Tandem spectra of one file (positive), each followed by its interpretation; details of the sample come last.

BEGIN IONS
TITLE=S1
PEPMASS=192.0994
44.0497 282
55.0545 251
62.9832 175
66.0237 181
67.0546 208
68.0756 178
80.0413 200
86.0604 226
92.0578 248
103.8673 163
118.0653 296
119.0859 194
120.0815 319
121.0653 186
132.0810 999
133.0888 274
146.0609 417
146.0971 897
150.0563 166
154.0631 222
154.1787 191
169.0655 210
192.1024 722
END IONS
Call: Small ions: 120.0815 C8H10N+, 86.0604 C4H8NO+, 67.0546 C5H7+, 55.0545 C4H7+, 44.0497 C2H6N+. Energy setting: 60.

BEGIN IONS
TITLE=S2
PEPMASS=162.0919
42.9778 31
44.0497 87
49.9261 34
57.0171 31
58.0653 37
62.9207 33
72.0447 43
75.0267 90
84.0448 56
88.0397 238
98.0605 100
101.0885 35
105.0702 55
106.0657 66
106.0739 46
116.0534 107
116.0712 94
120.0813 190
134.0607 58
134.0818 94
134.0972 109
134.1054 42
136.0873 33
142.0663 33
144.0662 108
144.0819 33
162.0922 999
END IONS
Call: Composition C10H12NO+; not identified further. Energy setting: 40.

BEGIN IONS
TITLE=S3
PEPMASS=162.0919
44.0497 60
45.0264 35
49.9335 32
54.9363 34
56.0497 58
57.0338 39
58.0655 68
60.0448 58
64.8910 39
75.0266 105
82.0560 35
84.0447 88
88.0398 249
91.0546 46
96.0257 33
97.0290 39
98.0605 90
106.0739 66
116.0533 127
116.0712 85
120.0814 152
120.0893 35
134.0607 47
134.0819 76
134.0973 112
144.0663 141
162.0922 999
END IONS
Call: Composition C10H12NO+; not identified further. Energy setting: 40.

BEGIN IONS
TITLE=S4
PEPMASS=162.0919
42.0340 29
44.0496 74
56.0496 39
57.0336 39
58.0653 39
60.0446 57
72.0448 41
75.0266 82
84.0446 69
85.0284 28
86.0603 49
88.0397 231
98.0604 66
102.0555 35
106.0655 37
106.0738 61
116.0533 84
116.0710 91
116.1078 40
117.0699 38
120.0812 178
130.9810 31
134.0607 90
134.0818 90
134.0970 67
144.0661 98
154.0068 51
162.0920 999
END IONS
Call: Composition C10H12NO+; not identified further. Energy setting: 40.

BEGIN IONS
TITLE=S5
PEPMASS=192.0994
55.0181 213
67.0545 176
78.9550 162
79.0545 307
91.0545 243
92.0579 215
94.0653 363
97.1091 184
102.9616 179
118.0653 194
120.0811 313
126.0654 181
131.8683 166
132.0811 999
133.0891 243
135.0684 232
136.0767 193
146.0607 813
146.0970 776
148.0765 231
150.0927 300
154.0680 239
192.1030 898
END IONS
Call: Small ions: 120.0811 C8H10N+, 94.0653 C6H8N+, 79.0545 C6H7+, 67.0545 C5H7+, 55.0181 C3H3O+. Energy setting: 60.

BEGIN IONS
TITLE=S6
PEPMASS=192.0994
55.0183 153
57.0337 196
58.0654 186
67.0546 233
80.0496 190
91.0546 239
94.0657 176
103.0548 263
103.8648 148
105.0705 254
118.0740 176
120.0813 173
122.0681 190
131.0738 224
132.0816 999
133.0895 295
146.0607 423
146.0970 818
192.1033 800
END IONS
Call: Small ions: 120.0813 C8H10N+, 94.0657 C6H8N+, 80.0496 C5H6N+, 67.0546 C5H7+, 58.0654 C3H8N+, 57.0337 C3H5O+, 55.0183 C3H3O+. Energy setting: 60.

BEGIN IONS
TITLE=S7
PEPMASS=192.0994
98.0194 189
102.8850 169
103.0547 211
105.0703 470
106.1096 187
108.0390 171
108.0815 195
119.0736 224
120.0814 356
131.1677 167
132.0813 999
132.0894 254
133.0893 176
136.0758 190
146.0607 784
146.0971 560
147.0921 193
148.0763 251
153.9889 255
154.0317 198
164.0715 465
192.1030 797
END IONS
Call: Small ions: 147.0921 C9H11N2+, 120.0814 C8H10N+, 108.0815 C7H10N+. Energy setting: 60.

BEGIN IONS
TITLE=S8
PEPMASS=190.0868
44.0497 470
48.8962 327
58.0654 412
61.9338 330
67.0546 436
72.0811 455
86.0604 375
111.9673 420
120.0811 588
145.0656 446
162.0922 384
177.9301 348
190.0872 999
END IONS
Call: Likely formula C11H11NO2 ([M+H]+, ion C11H12NO2+). (p = 0.87). Energy setting: 60.
Annotated peaks: 190.0872 precursor | 162.0922 C10H12NO+ loss of CO | 145.0656 C10H9O+ loss of CH3NO | 120.0811 C8H10N+ loss of C3H2O2 | 86.0604 C4H8NO+ | 67.0546 C5H7+ | 58.0654 C3H8N+ | 44.0497 C2H6N+
Candidates, with the chance of each: 4-hydroxy-5,7-dimethyl-4aH-quinolin-2-one, CC1=CC2=NC(=O)C=C(O)C2C(C)=C1 as [M+H]+ (4%) | 2-naphthoic acid, O=C(O)c1ccc2ccccc2c1 as [M+NH4]+ (4%) | 4-prop-1-enyl-4H-1,2-benzoxazin-3-one, CC=CC1C(=O)NOc2ccccc21 as [M+H]+ (4%) | something else (88%)

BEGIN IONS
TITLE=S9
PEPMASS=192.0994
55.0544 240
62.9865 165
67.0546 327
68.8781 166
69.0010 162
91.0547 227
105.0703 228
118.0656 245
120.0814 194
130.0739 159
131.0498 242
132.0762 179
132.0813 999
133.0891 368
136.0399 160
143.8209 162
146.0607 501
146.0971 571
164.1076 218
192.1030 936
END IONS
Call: Small ions: 120.0814 C8H10N+, 118.0656 C8H8N+, 67.0546 C5H7+, 55.0544 C4H7+. Energy setting: 60.

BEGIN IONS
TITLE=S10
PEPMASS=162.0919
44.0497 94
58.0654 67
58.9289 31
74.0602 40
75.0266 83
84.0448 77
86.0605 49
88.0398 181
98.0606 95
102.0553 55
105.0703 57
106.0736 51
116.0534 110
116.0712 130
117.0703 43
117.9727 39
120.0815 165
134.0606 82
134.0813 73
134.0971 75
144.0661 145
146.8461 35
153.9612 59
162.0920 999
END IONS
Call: Composition C10H12NO+; not identified further. Energy setting: 40.

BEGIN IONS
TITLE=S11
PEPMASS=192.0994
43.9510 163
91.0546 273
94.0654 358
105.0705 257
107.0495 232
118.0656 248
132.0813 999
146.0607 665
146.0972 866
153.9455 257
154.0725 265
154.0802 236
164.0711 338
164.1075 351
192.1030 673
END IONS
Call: Small ions: 118.0656 C8H8N+, 94.0654 C6H8N+. Energy setting: 60.

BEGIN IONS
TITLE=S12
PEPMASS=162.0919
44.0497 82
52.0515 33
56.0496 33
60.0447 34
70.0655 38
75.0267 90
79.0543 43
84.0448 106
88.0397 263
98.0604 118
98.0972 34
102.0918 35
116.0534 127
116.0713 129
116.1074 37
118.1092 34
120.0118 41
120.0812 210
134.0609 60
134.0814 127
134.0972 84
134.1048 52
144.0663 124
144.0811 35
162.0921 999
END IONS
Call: Composition C10H12NO+; not identified further. Energy setting: 40.

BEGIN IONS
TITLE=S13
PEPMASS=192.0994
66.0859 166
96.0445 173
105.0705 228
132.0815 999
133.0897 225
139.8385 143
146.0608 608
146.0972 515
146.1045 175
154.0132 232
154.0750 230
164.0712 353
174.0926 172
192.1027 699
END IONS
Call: Small ions: 96.0445 C5H6NO+. Energy setting: 60.

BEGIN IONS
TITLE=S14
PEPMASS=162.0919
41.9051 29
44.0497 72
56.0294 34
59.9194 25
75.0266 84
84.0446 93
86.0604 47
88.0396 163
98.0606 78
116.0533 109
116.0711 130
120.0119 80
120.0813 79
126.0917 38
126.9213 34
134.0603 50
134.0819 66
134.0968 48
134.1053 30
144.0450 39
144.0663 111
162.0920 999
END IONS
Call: Composition C10H12NO+; not identified further. Energy setting: 40.

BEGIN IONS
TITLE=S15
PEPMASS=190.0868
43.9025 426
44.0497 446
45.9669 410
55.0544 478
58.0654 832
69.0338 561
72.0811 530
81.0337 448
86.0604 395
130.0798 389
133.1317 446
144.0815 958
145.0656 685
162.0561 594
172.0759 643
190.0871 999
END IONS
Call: Tentatively Indole-3-propionic acid, O=C(O)CCc1c[nH]c2ccccc12 (C11H11NO2, [M+H]+). Likely class: Indoles and derivatives. (p = 0.57). Energy setting: 60.
Annotated peaks: 190.0871 precursor | 172.0759 C11H10NO+ loss of H2O | 162.0561 C9H8NO2+ loss of C2H4 | 145.0656 C10H9O+ loss of CH3NO | 144.0815 C10H10N+ loss of CH2O2 | 86.0604 C4H8NO+ | 81.0337 C5H5O+ | 69.0338 C4H5O+ | 58.0654 C3H8N+ | 55.0544 C4H7+ | 44.0497 C2H6N+
Candidates for C11H11NO2 [M+H]+, with the chance of each: Indole-3-propionic acid, O=C(O)CCc1c[nH]c2ccccc12 (57%) | something else (43%)

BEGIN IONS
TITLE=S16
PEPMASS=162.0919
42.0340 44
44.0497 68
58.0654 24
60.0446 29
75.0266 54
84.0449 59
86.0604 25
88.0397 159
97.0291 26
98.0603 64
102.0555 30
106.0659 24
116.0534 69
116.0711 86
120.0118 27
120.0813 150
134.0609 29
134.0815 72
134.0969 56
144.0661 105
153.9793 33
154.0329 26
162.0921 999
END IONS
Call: Composition C10H12NO+; not identified further. Energy setting: 40.

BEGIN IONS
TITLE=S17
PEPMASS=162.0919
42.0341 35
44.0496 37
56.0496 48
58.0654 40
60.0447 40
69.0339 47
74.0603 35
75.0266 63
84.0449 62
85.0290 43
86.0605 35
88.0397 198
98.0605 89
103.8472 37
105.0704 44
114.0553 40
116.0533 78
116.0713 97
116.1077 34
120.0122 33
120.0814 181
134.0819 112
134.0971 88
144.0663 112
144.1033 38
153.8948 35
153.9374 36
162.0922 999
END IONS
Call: Composition C10H12NO+; not identified further. Energy setting: 40.

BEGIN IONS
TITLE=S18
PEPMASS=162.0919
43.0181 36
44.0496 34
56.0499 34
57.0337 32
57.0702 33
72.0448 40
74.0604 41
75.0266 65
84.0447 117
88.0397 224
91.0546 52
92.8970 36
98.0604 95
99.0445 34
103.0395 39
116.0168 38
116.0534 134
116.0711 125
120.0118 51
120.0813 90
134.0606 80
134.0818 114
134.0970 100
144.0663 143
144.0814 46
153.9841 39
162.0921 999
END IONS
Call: Composition C10H12NO+; not identified further. Energy setting: 40.

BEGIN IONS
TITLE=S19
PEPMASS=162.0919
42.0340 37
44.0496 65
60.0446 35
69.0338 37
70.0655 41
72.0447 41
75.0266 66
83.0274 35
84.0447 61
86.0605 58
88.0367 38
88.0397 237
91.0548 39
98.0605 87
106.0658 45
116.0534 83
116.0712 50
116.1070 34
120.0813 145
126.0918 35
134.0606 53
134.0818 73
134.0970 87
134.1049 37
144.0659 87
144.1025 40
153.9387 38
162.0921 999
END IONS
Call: Ion formula probably C10H12NO+. Energy setting: 40.

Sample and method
Acquired on: Thermo Orbitrap Exploris 480
Preparation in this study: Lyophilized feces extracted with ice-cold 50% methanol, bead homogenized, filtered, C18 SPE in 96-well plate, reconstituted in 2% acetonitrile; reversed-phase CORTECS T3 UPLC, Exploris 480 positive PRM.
Sample: clinical group: ME/CFS patient; material: feces; extract: 50% methanol, C18 solid phase extraction; chromatography: Reversed phase; CORTECS UPLC T3 (50 x 2.1mm, 1.6um); sample source: Fecal sample
Title: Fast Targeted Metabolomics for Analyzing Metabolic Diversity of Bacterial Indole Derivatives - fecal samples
